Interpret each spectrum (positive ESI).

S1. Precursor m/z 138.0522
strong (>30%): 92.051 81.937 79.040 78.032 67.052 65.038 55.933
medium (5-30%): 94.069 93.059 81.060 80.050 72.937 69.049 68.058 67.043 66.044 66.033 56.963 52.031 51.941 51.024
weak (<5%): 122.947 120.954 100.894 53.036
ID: Tentative composition C5H9NNaO2+. This scan alone may not settle the call. Eluted at 0.1 min.

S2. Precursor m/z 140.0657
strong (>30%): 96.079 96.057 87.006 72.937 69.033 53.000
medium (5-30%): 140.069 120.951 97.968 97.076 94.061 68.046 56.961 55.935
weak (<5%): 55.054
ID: Losses from the precursor: CH2O2 to 94.061. Eluted at 0.2 min.

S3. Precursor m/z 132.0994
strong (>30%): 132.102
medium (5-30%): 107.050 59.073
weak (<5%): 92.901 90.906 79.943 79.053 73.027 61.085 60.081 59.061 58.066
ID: C6H14NO2+; most likely C6H13NO2 as [M+H]+. No structure assigned. Confidence 0.82. Eluted at 0.2 min.

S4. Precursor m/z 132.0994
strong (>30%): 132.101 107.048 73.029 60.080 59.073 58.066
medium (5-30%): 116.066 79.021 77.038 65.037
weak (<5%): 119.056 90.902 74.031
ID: By mass alone: 60.080 C3H10N+, 58.066 C3H8N+. Eluted at 0.3 min.

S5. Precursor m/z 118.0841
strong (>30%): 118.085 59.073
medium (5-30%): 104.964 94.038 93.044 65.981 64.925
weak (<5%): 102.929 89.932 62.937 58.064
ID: Losses from the precursor: C2H4O2 to 58.064. By mass alone: 58.064 C3H8N+. Eluted at 0.3 min.

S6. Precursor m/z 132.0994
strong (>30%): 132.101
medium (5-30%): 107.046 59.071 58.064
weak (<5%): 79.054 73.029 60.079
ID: C6H14NO2+; most likely C6H13NO2 as [M+H]+. No structure assigned. Confidence 0.85. Eluted at 0.3 min.

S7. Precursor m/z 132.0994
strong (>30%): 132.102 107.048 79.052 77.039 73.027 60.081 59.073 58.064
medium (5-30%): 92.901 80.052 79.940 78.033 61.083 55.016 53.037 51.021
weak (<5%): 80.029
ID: C6H14NO2+; most likely C6H13NO2 as [M+H]+. No structure assigned. Confidence 0.86. Eluted at 0.3 min.

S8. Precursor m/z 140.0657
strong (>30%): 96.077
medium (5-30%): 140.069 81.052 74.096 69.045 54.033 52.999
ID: Losses from the precursor: CO2 to 96.077. Eluted at 0.3 min.

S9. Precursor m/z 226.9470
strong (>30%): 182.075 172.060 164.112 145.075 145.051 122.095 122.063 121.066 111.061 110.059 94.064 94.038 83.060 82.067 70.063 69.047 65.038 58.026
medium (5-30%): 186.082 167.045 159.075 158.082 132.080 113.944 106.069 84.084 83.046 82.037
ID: Unknown. Eluted at 0.4 min.

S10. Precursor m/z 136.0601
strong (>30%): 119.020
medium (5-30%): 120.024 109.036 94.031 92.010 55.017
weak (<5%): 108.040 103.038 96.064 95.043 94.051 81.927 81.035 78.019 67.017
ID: Tentative composition C5H6N5+. This scan alone may not settle the call. Eluted at 0.4 min.

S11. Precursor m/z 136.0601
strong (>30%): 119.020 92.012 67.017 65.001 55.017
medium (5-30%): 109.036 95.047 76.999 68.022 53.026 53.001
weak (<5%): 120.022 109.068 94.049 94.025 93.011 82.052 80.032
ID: Tentative composition C5H6N5+. This scan alone may not settle the call. Some main peaks are unassigned, so the spectrum may be mixed. Eluted at 0.4 min.

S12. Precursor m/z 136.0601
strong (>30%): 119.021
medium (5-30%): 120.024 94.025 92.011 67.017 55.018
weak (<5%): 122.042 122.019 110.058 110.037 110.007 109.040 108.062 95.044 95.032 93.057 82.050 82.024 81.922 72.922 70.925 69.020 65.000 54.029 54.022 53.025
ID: Tentative composition C5H6N5+. This scan alone may not settle the call. Eluted at 0.4 min.

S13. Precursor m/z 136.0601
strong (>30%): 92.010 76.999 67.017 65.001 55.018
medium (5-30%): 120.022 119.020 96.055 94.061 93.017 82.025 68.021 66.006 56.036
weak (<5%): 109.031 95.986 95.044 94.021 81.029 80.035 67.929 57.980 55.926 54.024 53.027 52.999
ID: Tentative composition C5H6N5+. This scan alone may not settle the call. Some main peaks are unassigned, so the spectrum may be mixed. Eluted at 0.4 min.

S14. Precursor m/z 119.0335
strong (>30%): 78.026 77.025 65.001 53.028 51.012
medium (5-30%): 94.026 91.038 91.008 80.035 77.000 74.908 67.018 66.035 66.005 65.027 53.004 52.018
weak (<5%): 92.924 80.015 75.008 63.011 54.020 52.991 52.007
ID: Losses from the precursor: CO to 91.038, 3 H2O to 65.001. By mass alone: 91.038 C3H7O3+, 66.035 C4H4N+. Eluted at 0.4 min.

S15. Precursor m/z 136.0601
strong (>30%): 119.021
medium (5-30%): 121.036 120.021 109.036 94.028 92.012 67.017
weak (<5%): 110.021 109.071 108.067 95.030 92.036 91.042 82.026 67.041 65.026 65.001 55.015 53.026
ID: Tentative composition C5H6N5+. This scan alone may not settle the call. Eluted at 0.5 min.

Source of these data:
Source: Antarctic bacteria
Mass spectrometer: Agilent QTOF
Study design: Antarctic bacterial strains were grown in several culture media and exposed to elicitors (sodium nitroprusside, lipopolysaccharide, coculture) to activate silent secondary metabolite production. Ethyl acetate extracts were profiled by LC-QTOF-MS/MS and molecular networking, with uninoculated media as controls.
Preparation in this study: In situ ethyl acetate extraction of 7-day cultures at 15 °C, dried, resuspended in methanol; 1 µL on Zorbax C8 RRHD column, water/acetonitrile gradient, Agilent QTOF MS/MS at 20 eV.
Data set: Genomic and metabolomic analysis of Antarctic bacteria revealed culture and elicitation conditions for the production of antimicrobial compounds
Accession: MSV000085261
